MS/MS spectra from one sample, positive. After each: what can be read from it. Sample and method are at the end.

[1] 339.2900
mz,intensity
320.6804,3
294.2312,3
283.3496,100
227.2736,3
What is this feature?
Ion formula C21H39O3+; adduct and structure open. A better scan would help confirm this. Some main peaks are unassigned, so the spectrum may be mixed. Retention time: 21.4 min.

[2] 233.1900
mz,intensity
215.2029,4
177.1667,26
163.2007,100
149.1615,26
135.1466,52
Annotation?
Ion formula C16H25O+; adduct and structure open. A better scan would help confirm this. Some main peaks are unassigned, so the spectrum may be mixed. Retention time: 21.1 min.

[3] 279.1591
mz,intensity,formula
261.2216,5,
214.1679,2,
195.1381,2,
163.1474,2,
153.0916,2,
151.1112,3,
149.1328,4,C11H17+
149.0233,100,C8H5O3+
140.1434,5,
137.1326,3,
135.1169,4,
123.1168,6,C9H15+
121.1012,4,C9H13+
109.1014,8,C8H13+
107.0856,4,C8H11+
97.1013,4,
95.0856,7,C7H11+
Which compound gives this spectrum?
C16H23O4+; most likely C16H22O4 as [M+H]+. No structure assigned. (p = 0.94). Retention time: 20.4 min.
Possible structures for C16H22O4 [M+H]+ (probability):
  Dibutyl phthalate, CCCCOC(=O)c1ccccc1C(=O)OCCCC: 30%
  Diisobutyl phthalate, CC(C)COC(=O)c1ccccc1C(=O)OCC(C)C: 7%
  MEHP, CCCCC(CC)COC(=O)c1ccccc1C(=O)O: 5%
  not listed: 58%

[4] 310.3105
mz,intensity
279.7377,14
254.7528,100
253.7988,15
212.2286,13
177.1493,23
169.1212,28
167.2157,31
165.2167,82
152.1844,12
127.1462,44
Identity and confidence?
Best ion formula, uncertain: C20H40NO+. Some main peaks are unassigned, so the spectrum may be mixed. Retention time: 20.5 min.

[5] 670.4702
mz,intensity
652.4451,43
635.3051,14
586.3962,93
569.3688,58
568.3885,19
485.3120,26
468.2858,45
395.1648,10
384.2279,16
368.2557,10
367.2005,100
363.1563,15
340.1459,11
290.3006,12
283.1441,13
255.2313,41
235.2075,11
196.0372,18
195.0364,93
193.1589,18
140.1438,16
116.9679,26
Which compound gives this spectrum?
By mass alone: 140.1438 C9H18N+. Retention time: 20.4 min.

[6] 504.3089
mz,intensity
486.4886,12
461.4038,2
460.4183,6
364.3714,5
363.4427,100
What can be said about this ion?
Best ion formula, uncertain: C25H47NO7P+. A better scan would help confirm this. Some main peaks are unassigned, so the spectrum may be mixed. Retention time: 20.5 min.

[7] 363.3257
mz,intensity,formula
363.3255,100,precursor
345.3147,8,C24H41O+
307.1093,12,
277.2525,5,C19H33O+
251.0468,7,
235.2056,5,C16H27O+
221.1899,4,C15H25O+
193.1585,4,C13H21O+
191.1792,6,C14H23+
179.1430,4,C12H19O+
163.1481,4,C12H19+
151.1481,5,C11H19+
151.1118,5,C10H15O+
149.1325,5,C11H17+
139.1117,9,C9H15O+
137.1324,5,C10H17+
137.0961,16,C9H13O+
135.1168,5,C10H15+
123.1169,11,C9H15+
121.1012,5,C9H13+
109.1013,11,C8H13+
95.0857,5,C7H11+
Annotation?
Best ion formula, uncertain: C24H43O2+. (p = 0.81). Retention time: 21.2 min.

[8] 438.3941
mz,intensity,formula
385.3462,100,C27H45O+
367.3358,71,C27H43+
285.2580,9,
274.1790,7,
273.2212,20,
257.2271,9,
255.2095,9,
243.2105,5,
205.1960,6,C15H25+
203.1784,10,C15H23+
179.1788,9,C13H23+
161.1326,6,C12H17+
149.1325,6,C11H17+
149.0600,10,C9H9O2+
147.1166,7,C11H15+
137.1327,6,C10H17+
135.1170,8,C10H15+
123.1171,14,C9H15+
121.1008,5,C9H13+
111.1167,9,C8H15+
109.1013,16,C8H13+
95.0859,8,C7H11+
Identity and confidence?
C27H52NO3+; most likely C27H48O3 as [M+NH4]+. No structure assigned. (p = 0.78). Retention time: 21.0 min.
Possible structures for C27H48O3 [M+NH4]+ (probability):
  Cholestane-3,5,6-triol, CC(C)CCCC(C)C1CCC2C3CC(O)C4(O)CC(O)CCC4(C)C3CCC12C: 7%
  5beta-Cholestane-3beta,7alpha,25-triol, CC(CCCC(C)(C)O)C1CCC2C3C(O)CC4CC(O)CCC4(C)C3CCC12C: 4%
  5beta-cholestane-3alpha,7alpha,12alpha-triol, CC(C)CCCC(C)C1CCC2C3C(O)CC4CC(O)CCC4(C)C3CC(O)C12C: 4%
  not listed: 85%

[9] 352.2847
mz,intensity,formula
335.2943,48,
334.3043,11,
324.3270,8,
317.2837,8,
310.3109,7,
224.2011,10,C14H26NO+
210.1850,12,C13H24NO+
194.1147,9,
163.1116,100,C11H15O+
151.1478,7,C11H19+
149.1319,6,C11H17+
149.0960,9,C10H13O+
142.1586,9,C9H20N+
137.1322,9,C10H17+
135.1166,8,C10H15+
135.0804,9,C9H11O+
128.1434,23,C8H18N+
123.1168,17,C9H15+
121.1012,11,C9H13+
109.1015,25,C8H13+
97.1012,10,C7H13+
95.0856,25,C7H11+
What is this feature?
C21H38NO3+; most likely C21H37NO3 as [M+H]+. No structure assigned. (p = 0.84). Retention time: 20.9 min.

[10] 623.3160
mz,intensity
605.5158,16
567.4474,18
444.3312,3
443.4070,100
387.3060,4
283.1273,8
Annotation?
Ion formula C27H53NaO12P+; adduct and structure open. A better scan would help confirm this. Some main peaks are unassigned, so the spectrum may be mixed. Retention time: 20.8 min.

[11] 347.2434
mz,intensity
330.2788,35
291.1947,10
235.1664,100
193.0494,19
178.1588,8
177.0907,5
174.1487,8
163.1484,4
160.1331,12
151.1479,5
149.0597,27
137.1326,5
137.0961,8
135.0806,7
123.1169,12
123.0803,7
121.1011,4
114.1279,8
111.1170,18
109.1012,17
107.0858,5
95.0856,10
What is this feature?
By mass alone: 151.1479 C11H19+, 123.1169 C9H15+, 114.1279 C7H16N+, 111.1170 C8H15+, 109.1012 C8H13+, 95.0856 C7H11+. Retention time: 20.2 min.

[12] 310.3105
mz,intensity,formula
310.3105,60,precursor
275.2730,17,C20H35+
233.2255,16,C17H29+
205.1944,18,
198.1475,16,
191.1793,44,
177.1637,17,
167.1431,19,C11H19O+
165.1635,37,C12H21+
163.1481,14,C12H19+
151.1480,100,C11H19+
149.1324,42,C11H17+
137.1323,46,C10H17+
135.1165,23,C10H15+
127.1118,32,C8H15O+
125.1323,18,C9H17+
123.1168,78,C9H15+
121.1011,21,C9H13+
111.1169,59,C8H15+
109.1012,87,C8H13+
97.1012,47,C7H13+
95.0856,51,C7H11+
Identity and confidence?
Best ion formula, uncertain: C20H40NO+. (p = 0.55). Retention time: 20.5 min.

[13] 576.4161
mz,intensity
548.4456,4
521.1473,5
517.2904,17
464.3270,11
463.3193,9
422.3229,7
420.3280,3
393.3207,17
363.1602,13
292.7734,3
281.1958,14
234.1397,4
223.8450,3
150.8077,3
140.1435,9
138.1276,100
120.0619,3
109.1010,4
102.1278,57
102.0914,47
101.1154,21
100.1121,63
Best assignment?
By mass alone: 140.1435 C9H18N+, 138.1276 C9H16N+, 102.1278 C6H16N+, 100.1121 C6H14N+. Retention time: 20.4 min.

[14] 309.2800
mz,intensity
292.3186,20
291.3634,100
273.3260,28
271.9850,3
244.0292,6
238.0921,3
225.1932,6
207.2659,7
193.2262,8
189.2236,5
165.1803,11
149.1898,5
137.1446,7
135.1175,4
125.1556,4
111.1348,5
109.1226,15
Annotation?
Ion formula C20H37O2+; adduct and structure open. A better scan would help confirm this. Some main peaks are unassigned, so the spectrum may be mixed. Retention time: 21.2 min.

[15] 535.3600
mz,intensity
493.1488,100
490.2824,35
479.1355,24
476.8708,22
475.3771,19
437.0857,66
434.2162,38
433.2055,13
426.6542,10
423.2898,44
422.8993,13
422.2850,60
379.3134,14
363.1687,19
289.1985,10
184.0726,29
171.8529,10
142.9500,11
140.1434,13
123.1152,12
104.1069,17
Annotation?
By mass alone: 140.1434 C9H18N+, 104.1069 C5H14NO+. Retention time: 20.2 min.

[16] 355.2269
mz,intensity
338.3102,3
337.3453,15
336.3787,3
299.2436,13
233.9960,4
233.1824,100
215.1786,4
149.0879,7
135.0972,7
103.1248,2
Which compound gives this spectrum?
Ion formula C23H31O3+; adduct and structure open. A better scan would help confirm this. Some main peaks are unassigned, so the spectrum may be mixed. Retention time: 20.6 min.

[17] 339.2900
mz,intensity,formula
339.2889,100,precursor
321.2787,63,C21H37O2+
303.2686,5,C21H35O+
293.2841,41,C20H37O+
283.2684,2,
283.1823,83,
282.2796,2,
265.2525,3,
196.2057,2,
165.1637,7,C12H21+
151.1482,3,
149.1323,3,
137.1324,3,
137.0964,5,C9H13O+
135.1169,4,C10H15+
123.1169,6,C9H15+
121.1012,6,C9H13+
111.1169,4,C8H15+
109.1013,10,C8H13+
107.0857,3,
97.1013,5,C7H13+
95.0856,8,C7H11+
Annotation?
C21H39O3+; most likely C21H38O3 as [M+H]+. No structure assigned. (p = 0.74). Retention time: 21.4 min.

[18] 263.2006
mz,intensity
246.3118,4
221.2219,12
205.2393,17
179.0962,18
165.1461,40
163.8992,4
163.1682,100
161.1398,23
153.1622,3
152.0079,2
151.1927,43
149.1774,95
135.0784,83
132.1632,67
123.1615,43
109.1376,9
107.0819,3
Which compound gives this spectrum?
Ion formula C17H27O2+; adduct and structure open. A better scan would help confirm this. Some main peaks are unassigned, so the spectrum may be mixed. Retention time: 21.0 min.

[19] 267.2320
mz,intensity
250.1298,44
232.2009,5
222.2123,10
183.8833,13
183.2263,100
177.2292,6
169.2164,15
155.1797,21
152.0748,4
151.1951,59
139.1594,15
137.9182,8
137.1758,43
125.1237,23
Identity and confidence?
Ion formula C17H31O2+; adduct and structure open. A better scan would help confirm this. Some main peaks are unassigned, so the spectrum may be mixed. Retention time: 20.8 min.

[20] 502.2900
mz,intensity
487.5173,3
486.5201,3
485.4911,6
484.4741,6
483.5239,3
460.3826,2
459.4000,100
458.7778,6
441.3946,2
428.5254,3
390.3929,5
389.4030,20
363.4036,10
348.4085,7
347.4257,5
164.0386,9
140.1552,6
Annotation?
Ion formula C23H46NNaO7P+; adduct and structure open. A better scan would help confirm this. Some main peaks are unassigned, so the spectrum may be mixed. Retention time: 20.6 min.

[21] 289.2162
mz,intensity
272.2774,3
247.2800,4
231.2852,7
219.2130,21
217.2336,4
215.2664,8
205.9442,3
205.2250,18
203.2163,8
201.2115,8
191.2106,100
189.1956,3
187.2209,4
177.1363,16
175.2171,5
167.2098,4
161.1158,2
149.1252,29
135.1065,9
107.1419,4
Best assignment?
Ion formula C19H29O2+; adduct and structure open. A better scan would help confirm this. Some main peaks are unassigned, so the spectrum may be mixed. Retention time: 21.4 min.

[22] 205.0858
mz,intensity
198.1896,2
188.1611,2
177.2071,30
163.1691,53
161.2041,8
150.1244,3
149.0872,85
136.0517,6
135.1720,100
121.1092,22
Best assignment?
Ion formula C12H13O3+; adduct and structure open. A better scan would help confirm this. Some main peaks are unassigned, so the spectrum may be mixed. Retention time: 20.8 min.

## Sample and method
Sample origin: Homo sapiens
MS platform: LTQ Orbitrap Velos
Study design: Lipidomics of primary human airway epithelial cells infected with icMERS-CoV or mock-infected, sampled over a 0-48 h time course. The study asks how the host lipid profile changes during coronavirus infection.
This injection: method: lipidomics LC-MS/MS positive mode, HSS T3 column, LTQ Orbitrap Velos; material: primary human airway epithelial cells; treatment: icMERS-CoV infection; time: 36 h
Project: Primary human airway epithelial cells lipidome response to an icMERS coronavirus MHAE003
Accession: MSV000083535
